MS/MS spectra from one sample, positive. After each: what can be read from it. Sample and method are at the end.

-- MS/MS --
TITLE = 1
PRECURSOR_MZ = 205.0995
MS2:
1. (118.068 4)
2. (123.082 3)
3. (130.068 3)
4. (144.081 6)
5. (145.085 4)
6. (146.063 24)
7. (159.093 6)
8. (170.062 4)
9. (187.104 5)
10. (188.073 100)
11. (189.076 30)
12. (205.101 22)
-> [M+H]+ of C11H12N2O2, probably Tryptophan, NC(Cc1c[nH]c2ccccc12)C(=O)O. Likely class: Indoles and derivatives. tR 0.8 min.
Peak assignments: 144.081 C10H10N+ (loss of CH3NO2) | 146.063 C9H8NO+ (loss of C2H5NO) | 159.093 C10H11N2+ tryptophan immonium | 170.062 C11H8NO+ (loss of H2O + NH3) | 188.073 C11H10NO2+ (loss of NH3) | 205.101 C11H13N2O2+ (precursor)
Candidates for C11H12N2O2 [M+H]+, with the chance of each: Tryptophan, NC(Cc1c[nH]c2ccccc12)C(=O)O (0.80) | something else (0.20)

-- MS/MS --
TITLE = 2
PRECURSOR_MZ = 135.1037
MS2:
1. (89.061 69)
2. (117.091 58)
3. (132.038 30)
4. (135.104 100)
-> Likely formula C6H14O3 ([M+H]+, ion C6H15O3+). Likely class: Organooxygen compounds. This scan alone may not settle the call. tR 0.9 min.
Peak assignments: 89.061 C4H9O2+ (loss of C2H6O) | 117.091 C6H13O2+ (loss of H2O) | 135.104 C6H15O3+ (precursor)
Candidates for C6H14O3 [M+H]+, with the chance of each: 2-(2-Ethoxyethoxy)ethanol, CCOCCOCCO (0.25) | something else (0.75)

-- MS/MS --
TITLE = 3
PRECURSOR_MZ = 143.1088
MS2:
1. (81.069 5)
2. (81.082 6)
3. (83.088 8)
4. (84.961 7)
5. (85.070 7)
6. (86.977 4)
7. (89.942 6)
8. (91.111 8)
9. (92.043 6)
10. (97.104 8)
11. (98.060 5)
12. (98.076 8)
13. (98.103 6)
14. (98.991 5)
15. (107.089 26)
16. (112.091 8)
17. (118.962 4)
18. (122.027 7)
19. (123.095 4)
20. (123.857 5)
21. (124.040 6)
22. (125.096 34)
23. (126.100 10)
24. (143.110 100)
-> Ion formula probably C8H15O2+. tR 0.9 min.

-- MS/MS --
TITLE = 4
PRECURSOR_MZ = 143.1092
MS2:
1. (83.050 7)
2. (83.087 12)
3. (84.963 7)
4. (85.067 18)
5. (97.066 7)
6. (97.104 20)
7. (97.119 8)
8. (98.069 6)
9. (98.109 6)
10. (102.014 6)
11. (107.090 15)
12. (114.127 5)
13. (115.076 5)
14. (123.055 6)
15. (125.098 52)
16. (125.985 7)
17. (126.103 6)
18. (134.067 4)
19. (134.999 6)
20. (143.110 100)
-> Likely formula C8H14O2 ([M+H]+, ion C8H15O2+). This scan alone may not settle the call. tR 0.9 min.
Peak assignments: 83.050 C5H7O+ (loss of C3H8O) | 83.087 C6H11+ (loss of C2H4O2) | 85.067 C5H9O+ (loss of C3H6O) | 97.066 C6H9O+ (loss of C2H6O) | 115.076 C6H11O2+ (loss of C2H4) | 125.098 C8H13O+ (loss of H2O) | 143.110 C8H15O2+ (precursor)
Candidates for C8H14O2 [M+H]+, with the chance of each: gamma-Octanolactone, CCCCC1CCC(=O)O1 (0.08) | 3,6-Octanedione, CCC(=O)CCC(=O)CC (0.03) | 6-methylheptane-2,5-dione, CC(=O)CCC(=O)C(C)C (0.03) | 3-methylheptane-2,6-dione, CC(=O)CCC(C)C(C)=O (0.03) | 2,5-Octanedione, CCCC(=O)CCC(C)=O (0.03) | something else (0.80)

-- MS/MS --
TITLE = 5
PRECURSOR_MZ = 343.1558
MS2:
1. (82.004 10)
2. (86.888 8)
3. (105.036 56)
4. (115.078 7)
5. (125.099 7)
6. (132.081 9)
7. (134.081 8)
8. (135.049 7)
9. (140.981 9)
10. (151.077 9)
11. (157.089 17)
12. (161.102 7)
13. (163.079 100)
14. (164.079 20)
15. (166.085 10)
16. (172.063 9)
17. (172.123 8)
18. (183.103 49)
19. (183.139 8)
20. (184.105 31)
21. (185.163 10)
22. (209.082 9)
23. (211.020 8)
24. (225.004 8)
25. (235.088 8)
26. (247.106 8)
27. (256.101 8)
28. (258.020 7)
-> Ion formula probably C20H23O5+. Much of the strong signal is not assigned to this ion. tR 0.9 min.

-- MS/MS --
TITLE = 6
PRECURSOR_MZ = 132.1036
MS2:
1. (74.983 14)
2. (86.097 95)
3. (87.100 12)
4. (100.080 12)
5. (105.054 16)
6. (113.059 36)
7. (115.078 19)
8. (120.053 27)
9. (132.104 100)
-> Ion formula C6H14NO2+; adduct and structure open. This scan alone may not settle the call. tR 0.9 min.

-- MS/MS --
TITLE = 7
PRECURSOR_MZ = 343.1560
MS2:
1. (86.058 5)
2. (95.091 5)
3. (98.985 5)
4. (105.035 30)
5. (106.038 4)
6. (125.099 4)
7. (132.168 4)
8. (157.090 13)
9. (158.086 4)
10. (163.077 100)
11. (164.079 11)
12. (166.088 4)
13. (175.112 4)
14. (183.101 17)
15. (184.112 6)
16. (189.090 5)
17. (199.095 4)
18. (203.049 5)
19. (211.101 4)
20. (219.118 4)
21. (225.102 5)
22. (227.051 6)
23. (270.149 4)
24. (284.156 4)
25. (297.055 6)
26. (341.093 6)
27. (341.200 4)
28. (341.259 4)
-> [M+H]+ of C20H22O5; best candidate, uncertain: Di(propylene glycol) dibenzoate, CC(COCC(C)OC(=O)c1ccccc1)OC(=O)c1ccccc1. tR 0.9 min.
Peak assignments: 105.035 C7H5O+ | 125.099 C8H13O+ | 163.077 C10H11O2+
Candidates for C20H22O5 [M+H]+, with the chance of each: Di(propylene glycol) dibenzoate, CC(COCC(C)OC(=O)c1ccccc1)OC(=O)c1ccccc1 (0.63) | 2-(2-benzoyloxypropoxy)propyl benzoate, CC(COC(=O)c1ccccc1)OCC(C)OC(=O)c1ccccc1 (0.08) | 3-(3-benzoyloxypropoxy)propyl benzoate, O=C(OCCCOCCCOC(=O)c1ccccc1)c1ccccc1 (0.07) | something else (0.22)

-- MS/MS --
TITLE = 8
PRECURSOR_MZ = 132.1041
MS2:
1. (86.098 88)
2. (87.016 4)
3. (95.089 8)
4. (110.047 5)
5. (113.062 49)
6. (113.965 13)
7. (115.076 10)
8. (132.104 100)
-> Likely formula C6H13NO2 ([M+H]+, ion C6H14NO2+). Likely class: Carboxylic acids and derivatives. This scan alone may not settle the call. tR 0.9 min.
Peak assignments: 86.098 C5H12N+ (loss of CH2O2) | 115.076 C6H11O2+ (loss of NH3) | 132.104 C6H14NO2+ (precursor)
Candidates for C6H13NO2 [M+H]+, with the chance of each: Leucine, CC(C)CC(N)C(=O)O (0.21) | Isoleucine, CCC(C)C(N)C(=O)O (0.05) | something else (0.74)

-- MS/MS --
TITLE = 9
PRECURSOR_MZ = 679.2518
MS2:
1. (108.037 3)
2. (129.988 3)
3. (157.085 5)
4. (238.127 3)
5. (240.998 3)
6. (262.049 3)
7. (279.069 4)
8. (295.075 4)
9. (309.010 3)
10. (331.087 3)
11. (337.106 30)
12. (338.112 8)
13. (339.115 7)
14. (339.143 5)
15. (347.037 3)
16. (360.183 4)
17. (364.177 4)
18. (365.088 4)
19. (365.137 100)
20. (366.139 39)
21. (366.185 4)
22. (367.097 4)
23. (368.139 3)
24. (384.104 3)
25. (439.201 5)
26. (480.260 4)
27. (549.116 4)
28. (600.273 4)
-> Not annotated. tR 0.9 min.

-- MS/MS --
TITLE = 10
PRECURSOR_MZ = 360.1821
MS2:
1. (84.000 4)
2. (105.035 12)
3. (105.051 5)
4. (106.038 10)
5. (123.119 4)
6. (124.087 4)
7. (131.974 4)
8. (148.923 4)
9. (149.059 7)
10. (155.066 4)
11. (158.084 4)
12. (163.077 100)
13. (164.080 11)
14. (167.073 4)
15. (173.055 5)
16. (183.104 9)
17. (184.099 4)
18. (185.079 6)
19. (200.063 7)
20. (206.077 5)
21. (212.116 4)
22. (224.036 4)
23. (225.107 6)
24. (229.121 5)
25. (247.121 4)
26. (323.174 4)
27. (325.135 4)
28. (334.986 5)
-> Ion formula probably C20H26NO5+. tR 0.9 min.
Peak assignments: 105.035 C7H5O+ | 123.119 C9H15+ | 158.084 C7H12NO3+ | 163.077 C10H11O2+ | 167.073 C9H11O3+ | 183.104 C10H15O3+ | 184.099 C9H14NO3+

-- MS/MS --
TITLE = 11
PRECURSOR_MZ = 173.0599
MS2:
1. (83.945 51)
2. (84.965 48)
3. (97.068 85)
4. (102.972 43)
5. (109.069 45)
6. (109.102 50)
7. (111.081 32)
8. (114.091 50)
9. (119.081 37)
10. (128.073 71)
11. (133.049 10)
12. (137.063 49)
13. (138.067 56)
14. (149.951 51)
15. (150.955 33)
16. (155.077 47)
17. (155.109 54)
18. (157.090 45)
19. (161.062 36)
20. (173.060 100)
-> Unassigned. tR 0.9 min.

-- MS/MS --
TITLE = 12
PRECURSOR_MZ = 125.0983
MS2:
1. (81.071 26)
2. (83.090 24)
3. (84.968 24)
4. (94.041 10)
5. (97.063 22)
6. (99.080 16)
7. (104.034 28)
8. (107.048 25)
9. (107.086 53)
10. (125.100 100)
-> Fragments with one fitting formula: 81.071 C6H9+. tR 1.0 min.

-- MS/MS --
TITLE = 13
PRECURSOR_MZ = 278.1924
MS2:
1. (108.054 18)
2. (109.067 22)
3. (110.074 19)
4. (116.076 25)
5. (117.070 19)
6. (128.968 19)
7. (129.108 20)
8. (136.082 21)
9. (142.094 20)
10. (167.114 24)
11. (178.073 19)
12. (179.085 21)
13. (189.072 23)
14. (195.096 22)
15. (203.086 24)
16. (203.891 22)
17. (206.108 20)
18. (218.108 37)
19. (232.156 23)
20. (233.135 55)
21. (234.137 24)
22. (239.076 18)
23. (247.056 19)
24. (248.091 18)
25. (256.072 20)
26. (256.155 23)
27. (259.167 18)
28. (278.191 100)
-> Ion formula probably C20H24N+. This scan alone may not settle the call. Much of the strong signal is not assigned to this ion. tR 1.0 min.

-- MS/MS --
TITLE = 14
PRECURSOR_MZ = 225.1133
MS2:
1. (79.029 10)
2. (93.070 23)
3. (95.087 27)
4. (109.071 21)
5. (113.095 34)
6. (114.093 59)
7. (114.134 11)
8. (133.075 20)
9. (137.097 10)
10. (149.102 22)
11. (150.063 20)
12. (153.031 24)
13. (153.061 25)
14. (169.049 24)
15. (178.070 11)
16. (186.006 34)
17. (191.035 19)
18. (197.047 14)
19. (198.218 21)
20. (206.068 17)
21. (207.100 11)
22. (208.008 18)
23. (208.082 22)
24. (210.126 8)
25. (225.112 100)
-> Precursor loses C4H8 to 169.049, C5H8O4 to 93.070. Fragments with one fitting formula: 95.087 C7H11+. tR 1.0 min.

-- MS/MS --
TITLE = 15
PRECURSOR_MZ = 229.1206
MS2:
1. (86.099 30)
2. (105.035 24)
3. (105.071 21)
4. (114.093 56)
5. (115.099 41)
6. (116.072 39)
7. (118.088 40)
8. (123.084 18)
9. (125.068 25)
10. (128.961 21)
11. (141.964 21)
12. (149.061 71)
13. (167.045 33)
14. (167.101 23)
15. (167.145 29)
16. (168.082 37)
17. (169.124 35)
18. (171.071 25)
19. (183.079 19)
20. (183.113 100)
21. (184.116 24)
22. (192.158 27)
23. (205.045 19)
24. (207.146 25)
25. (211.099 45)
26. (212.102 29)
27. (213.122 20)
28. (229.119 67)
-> Precursor loses C2H6O to 183.079. Fragments with one fitting formula: 118.088 C5H12NO2+, 116.072 C5H10NO2+. tR 1.0 min.

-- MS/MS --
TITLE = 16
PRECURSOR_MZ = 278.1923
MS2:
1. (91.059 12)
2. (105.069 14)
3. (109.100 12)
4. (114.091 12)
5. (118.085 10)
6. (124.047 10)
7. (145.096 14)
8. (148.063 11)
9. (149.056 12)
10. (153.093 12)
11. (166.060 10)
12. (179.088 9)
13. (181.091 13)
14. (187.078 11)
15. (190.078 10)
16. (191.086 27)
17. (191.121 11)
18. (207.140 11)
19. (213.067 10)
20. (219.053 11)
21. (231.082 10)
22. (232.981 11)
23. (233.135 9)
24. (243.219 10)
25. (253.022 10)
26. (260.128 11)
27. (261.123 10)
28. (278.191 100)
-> Ion formula probably C20H24N+. This scan alone may not settle the call. tR 1.1 min.

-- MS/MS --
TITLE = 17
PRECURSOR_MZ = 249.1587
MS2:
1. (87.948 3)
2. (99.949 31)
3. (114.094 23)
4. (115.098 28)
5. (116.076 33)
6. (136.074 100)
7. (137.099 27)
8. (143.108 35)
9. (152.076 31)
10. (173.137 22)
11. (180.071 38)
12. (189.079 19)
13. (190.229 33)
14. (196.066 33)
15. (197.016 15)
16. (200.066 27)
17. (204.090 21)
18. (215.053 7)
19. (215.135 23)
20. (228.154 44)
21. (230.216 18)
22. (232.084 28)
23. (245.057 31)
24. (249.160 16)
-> Ion formula C12H22N2NaO2+; adduct and structure open. Another ion of the same compound would help confirm this. Much of the strong signal is not assigned to this ion. tR 1.1 min.

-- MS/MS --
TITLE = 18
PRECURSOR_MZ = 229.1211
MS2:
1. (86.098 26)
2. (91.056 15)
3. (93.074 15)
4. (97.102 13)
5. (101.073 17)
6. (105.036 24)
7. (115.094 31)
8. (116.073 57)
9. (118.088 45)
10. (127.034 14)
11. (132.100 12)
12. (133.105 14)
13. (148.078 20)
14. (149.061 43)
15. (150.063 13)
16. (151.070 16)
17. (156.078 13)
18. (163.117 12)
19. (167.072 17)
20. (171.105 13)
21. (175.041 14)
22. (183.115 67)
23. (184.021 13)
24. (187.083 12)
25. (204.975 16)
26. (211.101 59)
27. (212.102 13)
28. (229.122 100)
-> Precursor loses CH2O2 to 183.115. Fragments with one fitting formula: 118.088 C5H12NO2+, 116.073 C5H10NO2+, 101.073 C4H9N2O+, 97.102 C7H13+, 86.098 C5H12N+. tR 1.1 min.

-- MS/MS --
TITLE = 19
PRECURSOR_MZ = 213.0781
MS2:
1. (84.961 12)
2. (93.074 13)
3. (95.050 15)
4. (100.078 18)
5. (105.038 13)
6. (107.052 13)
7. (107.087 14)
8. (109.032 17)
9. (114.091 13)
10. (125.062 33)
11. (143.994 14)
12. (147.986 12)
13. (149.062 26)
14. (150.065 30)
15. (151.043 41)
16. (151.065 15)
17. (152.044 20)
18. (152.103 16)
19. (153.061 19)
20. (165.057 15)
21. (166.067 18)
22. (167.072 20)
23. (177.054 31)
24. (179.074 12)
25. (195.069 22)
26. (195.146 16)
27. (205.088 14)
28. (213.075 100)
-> Ion formula probably C10H13O5+. Much of the strong signal is not assigned to this ion. tR 1.1 min.

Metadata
Sample origin: Homo sapiens
Mass spectrometer: maXis
Preparation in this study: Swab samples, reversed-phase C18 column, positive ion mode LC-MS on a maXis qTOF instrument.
Run details: method: C18 column, positive mode, maXis; material: swab, nose
Dataset: Surferbiome Morocco
Keywords: surferbiome, americangut
